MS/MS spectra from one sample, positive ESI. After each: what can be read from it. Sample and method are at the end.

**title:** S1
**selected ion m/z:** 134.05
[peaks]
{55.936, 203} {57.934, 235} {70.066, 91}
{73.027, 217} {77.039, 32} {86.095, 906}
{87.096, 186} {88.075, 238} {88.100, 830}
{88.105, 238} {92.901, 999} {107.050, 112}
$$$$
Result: Reads as inorganic or metal-containing ion. A better scan would help confirm this. Estimated probability 0.78. Elutes at 2.3 min.

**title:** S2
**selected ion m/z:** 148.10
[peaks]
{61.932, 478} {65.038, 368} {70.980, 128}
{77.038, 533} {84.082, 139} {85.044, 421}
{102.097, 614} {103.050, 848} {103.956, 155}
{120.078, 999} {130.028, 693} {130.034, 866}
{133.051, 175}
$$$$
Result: Reads as inorganic or metal-containing ion. A better scan would help confirm this. Estimated probability 0.78. Elutes at 2.3 min.

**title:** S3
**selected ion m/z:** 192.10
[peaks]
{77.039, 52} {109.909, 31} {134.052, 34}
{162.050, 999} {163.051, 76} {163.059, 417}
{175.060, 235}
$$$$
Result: Reads as inorganic or metal-containing ion. A better scan would help confirm this. Estimated probability 0.78. Elutes at 2.3 min.

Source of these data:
Organism or sample type: Mus musculus
Acquired on: ABI Sciex 5600 TripleTOF
Study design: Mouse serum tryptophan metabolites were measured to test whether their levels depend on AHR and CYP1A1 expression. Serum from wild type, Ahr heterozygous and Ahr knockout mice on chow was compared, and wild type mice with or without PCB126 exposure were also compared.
Run details: genotype: wild type; material: serum; treatment: untreated control; chromatography: Reversed phase; ACQUITY UPLC BEH C18 (100 x 2.1mm,1.7um)
Dataset: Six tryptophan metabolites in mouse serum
